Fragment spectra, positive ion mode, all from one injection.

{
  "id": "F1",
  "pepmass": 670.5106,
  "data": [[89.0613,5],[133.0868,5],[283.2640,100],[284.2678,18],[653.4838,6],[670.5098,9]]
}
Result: Likely CCCCCCCCCCCCCCCC(=O)OCCOCCOCCOCCOCCOCCOCCOCCOCCO or a close isomer (C34H68O11, [M+NH4]+). Class: Fatty Acyls. It comes off at 368 s.
Peak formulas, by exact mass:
- 670.5098 = C34H72NO11+ precursor
- 283.2640 = C18H35O2+
- 133.0868 = C6H13O3+
- 89.0613 = C4H9O2+
Possible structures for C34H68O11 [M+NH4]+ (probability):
- CCCCCCCCCCCCCCCC(=O)OCCOCCOCCOCCOCCOCCOCCOCCOCCO (71%)
- none of these (29%)

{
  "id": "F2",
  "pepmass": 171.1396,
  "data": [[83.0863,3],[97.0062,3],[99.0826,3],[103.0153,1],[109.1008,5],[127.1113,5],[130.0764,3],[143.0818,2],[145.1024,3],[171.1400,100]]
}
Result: By mass alone: 83.0863 C6H11+. It comes off at 210 s.

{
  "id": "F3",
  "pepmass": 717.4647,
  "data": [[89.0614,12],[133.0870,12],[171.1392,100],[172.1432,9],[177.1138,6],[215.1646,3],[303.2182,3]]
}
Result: [M+H]+ of C34H68O15, probably CCCCCCCC(=O)OCCOCCOCCOCCOCCOCCOCCOCCOCCOCCOCCOCCOCCO. Class: Fatty Acyls. It comes off at 220 s.
Peak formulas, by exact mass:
- 177.1138 = C8H17O4+ (*CCOCCOCCOCCO)
- 171.1392 = C10H19O2+ (*CCOC(=O)CCCCCCC)
- 133.0870 = C6H13O3+ (*CCOCCOCCO)
Possible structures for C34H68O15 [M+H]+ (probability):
- CCCCCCCC(=O)OCCOCCOCCOCCOCCOCCOCCOCCOCCOCCOCCOCCOCCO (75%)
- none of these (25%)

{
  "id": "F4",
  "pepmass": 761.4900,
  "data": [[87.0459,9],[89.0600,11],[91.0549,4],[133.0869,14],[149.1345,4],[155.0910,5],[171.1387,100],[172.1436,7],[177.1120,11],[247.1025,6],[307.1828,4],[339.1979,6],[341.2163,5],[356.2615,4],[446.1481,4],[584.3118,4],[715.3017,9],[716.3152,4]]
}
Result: Ion formula probably C36H73O16+. It comes off at 222 s.
Peak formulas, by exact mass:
- 339.1979 = C22H27O3+
- 171.1387 = C10H19O2+
- 149.1345 = C11H17+
- 133.0869 = C6H13O3+
- 91.0549 = C7H7+
- 89.0600 = C4H9O2+
Possible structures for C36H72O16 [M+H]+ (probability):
- CCCCC(CC)C(=O)OCCOCCOCCOCCOCCOCCOCCOCCOCCOCCOCCOCCOCCOCCO (14%)
- CCCCCCCC(=O)OCCOCCOCCOCCOCCOCCOCCOCCOCCOCCOCCOCCOCCOCCO (10%)
- none of these (76%)

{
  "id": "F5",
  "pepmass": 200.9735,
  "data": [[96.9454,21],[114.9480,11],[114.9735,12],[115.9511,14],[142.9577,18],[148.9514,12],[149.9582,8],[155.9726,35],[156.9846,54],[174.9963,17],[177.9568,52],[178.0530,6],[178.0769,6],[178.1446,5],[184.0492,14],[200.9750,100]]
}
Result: Reads as inorganic or metal-containing ion. It comes off at 610 s.

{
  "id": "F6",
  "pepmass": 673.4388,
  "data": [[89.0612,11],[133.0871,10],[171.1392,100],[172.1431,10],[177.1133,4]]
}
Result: [M+H]+ of C32H64O14; best candidate, uncertain: CCCCCCCC(=O)OCCOCCOCCOCCOCCOCCOCCOCCOCCOCCOCCOCCO. Class: Fatty Acyls. It comes off at 219 s.
Peak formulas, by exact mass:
- 177.1133 = C8H17O4+
- 171.1392 = C10H19O2+
- 133.0871 = C6H13O3+
- 89.0612 = C4H9O2+
Possible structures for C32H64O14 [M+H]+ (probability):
- CCCCCCCC(=O)OCCOCCOCCOCCOCCOCCOCCOCCOCCOCCOCCOCCO (69%)
- CCCCC(CC)C(=O)OCCOCCOCCOCCOCCOCCOCCOCCOCCOCCOCCOCCO (8%)
- none of these (23%)

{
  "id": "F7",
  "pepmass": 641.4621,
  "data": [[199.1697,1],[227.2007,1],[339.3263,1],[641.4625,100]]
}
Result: Ion formula C34H66NaO9+; adduct and structure open. This scan alone may not settle the call. It comes off at 456 s.
Peak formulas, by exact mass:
- 641.4625 = C34H66NaO9+ precursor
- 339.3263 = C22H43O2+
- 199.1697 = C12H23O2+

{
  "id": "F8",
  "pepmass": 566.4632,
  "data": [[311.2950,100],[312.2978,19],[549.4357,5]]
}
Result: Likely CCCCCCCCCCCCCCCCCC(=O)OCCOCCOCCOCCOCCOCCO or a close isomer (C30H60O8, [M+NH4]+). Class: Fatty Acyls. It comes off at 419 s.
Peak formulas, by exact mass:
- 311.2950 = C20H39O2+
Possible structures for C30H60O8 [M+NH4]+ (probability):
- CCCCCCCCCCCCCCCCCC(=O)OCCOCCOCCOCCOCCOCCO (72%)
- none of these (28%)

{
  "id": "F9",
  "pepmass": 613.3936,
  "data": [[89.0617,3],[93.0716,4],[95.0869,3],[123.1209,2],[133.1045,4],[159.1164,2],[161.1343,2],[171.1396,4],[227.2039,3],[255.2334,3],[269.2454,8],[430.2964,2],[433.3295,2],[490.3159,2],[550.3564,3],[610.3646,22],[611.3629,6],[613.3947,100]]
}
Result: By mass alone: 171.1396 C10H19O2+, 161.1343 C12H17+, 95.0869 C7H11+. It comes off at 345 s.

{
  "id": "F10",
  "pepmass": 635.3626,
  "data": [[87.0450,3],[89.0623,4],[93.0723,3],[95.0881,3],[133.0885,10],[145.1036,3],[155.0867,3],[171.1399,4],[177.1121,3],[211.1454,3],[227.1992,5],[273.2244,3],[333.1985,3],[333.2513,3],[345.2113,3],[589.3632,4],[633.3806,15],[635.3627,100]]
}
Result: Neutral losses: CH2O2 to 589.3632. By mass alone: 171.1399 C10H19O2+, 155.0867 C12H11+, 87.0450 C4H7O2+. It comes off at 234 s.

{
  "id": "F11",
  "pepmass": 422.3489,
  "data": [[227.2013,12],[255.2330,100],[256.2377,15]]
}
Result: Ion formula C22H48NO6+; adduct and structure open. Much of the strong signal is not assigned to this ion. It comes off at 341 s.

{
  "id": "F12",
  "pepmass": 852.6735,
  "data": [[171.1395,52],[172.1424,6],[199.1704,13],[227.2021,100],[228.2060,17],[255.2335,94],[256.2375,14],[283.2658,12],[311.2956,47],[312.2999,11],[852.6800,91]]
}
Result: Ion formula probably C46H94NO12+. This ion alone may not settle the call. It comes off at 497 s.
Peak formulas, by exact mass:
- 852.6800 = C46H94NO12+ precursor
- 311.2956 = C20H39O2+
- 283.2658 = C18H35O2+
- 255.2335 = C16H31O2+
- 227.2021 = C14H27O2+
- 199.1704 = C12H23O2+
- 171.1395 = C10H19O2+

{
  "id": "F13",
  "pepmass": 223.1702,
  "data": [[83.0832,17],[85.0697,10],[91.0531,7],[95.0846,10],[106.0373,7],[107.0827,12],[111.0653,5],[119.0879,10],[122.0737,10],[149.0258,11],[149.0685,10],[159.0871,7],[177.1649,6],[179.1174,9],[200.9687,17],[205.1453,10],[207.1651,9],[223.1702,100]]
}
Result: Ion formula probably C14H23O2+. This spectrum alone may not be enough to confirm it. It comes off at 240 s.

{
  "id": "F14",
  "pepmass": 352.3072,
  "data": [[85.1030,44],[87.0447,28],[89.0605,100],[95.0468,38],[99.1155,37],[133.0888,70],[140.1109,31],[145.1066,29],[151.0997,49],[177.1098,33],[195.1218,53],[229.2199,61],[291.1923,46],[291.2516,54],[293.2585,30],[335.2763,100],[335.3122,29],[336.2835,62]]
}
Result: By mass alone: 89.0605 C4H9O2+, 87.0447 C4H7O2+. Often a marker: 89.0605 (polyethylene glycol unit); isomers are possible. It comes off at 270 s.

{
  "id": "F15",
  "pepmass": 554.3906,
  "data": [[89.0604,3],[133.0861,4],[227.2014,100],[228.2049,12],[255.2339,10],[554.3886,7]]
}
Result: Ion C27H56NO10+, likely [M+NH4]+ of C27H52O10; structure open. It comes off at 319 s.
Peak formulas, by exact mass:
- 554.3886 = C27H56NO10+ precursor
- 255.2339 = C16H31O2+
- 227.2014 = C14H27O2+

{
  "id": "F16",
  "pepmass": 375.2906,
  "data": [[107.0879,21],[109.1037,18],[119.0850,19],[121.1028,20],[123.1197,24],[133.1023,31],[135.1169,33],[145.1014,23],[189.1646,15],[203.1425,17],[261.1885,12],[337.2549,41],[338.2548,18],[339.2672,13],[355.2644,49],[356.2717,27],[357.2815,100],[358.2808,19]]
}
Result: Ion formula C24H39O3+; adduct and structure open. It comes off at 243 s.

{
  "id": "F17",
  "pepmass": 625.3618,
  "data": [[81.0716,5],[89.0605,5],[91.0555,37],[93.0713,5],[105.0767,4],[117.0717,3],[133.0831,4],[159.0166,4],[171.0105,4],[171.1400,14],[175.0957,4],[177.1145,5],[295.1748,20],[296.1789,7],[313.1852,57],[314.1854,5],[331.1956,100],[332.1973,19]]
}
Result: Ion formula probably C34H57O6S2+. Class: Benzene and substituted derivatives. It comes off at 223 s.
Peak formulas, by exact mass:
- 331.1956 = C17H31O4S+
- 313.1852 = C17H29O3S+
- 295.1748 = C17H27O2S+
- 171.1400 = C10H19O2+
- 93.0713 = C7H9+
- 91.0555 = C7H7+

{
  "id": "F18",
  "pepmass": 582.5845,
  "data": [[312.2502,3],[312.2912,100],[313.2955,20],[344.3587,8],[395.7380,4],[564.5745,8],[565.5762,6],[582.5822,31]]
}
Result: Ranked ion formulas (unconfirmed): C37H76NO3+ 0.68. The first would be C37H75NO3 as [M+H]+. If C37H76NO3+: main product ions: 564.5745 C37H74NO2+, 312.2912 C19H38NO2+. It comes off at 605 s.

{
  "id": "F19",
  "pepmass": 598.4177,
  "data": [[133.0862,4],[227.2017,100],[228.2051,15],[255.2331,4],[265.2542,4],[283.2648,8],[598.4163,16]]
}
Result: Tentatively CCCCCCCCCCCC(=O)OCCOCCOCCOCCOCCOCCOCCOCCC(=O)O or a related isomer (C29H56O11, [M+NH4]+). It comes off at 316 s.
Peak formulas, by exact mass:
- 598.4163 = C29H60NO11+ precursor
- 283.2648 = C18H35O2+
- 227.2017 = C14H27O2+
Possible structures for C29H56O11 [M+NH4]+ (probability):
- CCCCCCCCCCCC(=O)OCCOCCOCCOCCOCCOCCOCCOCCC(=O)O (54%)
- CCCCCCCCCCCC(=O)OCCOCCOCCOCCOCCOCCOCCOCC(=O)OC (11%)
- none of these (35%)

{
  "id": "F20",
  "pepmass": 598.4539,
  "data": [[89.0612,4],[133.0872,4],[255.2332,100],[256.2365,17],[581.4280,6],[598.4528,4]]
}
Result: Tentatively CCCCCCCCCCCCCC(=O)OCCOCCOCCOCCOCCOCCOCCOCCO or a related isomer (C30H60O10, [M+NH4]+). Class: Fatty Acyls. It comes off at 333 s.
Peak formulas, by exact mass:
- 598.4528 = C30H64NO10+ precursor
- 581.4280 = C30H61O10+
- 255.2332 = C16H31O2+
- 133.0872 = C6H13O3+
- 89.0612 = C4H9O2+
Possible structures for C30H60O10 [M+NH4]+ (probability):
- CCCCCCCCCCCCCC(=O)OCCOCCOCCOCCOCCOCCOCCOCCO (65%)
- none of these (35%)

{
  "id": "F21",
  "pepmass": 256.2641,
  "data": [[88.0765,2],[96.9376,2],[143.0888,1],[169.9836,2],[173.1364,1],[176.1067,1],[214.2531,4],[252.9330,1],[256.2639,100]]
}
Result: Ion formula probably C16H34NO+. This scan alone may not settle the call. It comes off at 353 s.

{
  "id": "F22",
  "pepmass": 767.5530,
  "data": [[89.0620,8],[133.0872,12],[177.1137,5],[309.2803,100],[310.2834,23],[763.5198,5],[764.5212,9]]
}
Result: Ion formula probably C40H79O13+. It comes off at 373 s.
Peak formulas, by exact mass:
- 309.2803 = C20H37O2+
- 177.1137 = C8H17O4+
- 133.0872 = C6H13O3+
Possible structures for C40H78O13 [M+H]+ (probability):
- CCCCCCCCC=CCCCCCCCC(=O)OCCOCCOCCOCCOCCOCCOCCOCCOCCOCCOCCO (in silico) (14%)
- none of these (86%)

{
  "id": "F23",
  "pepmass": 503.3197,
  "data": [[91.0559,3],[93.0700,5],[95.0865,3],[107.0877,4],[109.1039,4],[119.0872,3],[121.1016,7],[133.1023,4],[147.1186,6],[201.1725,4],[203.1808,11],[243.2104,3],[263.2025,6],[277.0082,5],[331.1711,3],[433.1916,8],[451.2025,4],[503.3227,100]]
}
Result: By mass alone: 147.1186 C11H15+, 133.1023 C10H13+, 121.1016 C9H13+, 119.0872 C9H11+, 95.0865 C7H11+, 93.0700 C7H9+. It comes off at 255 s.

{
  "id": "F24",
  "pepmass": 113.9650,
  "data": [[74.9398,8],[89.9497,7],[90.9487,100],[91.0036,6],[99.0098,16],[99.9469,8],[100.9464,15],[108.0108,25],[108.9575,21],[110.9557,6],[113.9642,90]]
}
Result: Likely iron adduct ion: FeC2H4NO+. It comes off at 621 s.

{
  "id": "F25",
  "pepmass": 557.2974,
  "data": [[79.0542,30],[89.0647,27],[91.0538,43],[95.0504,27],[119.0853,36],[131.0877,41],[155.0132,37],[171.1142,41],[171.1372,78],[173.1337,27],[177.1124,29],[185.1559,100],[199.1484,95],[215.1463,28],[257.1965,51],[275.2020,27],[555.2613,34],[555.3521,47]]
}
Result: By mass alone: 173.1337 C13H17+, 95.0504 C6H7O+, 79.0542 C6H7+. It comes off at 234 s.

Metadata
Organism: Homo sapiens
Instrument: maXis
Material: feces (swab extract)
Extract: 90% ethanol-water
Dataset: AMG Veg 500 09222016
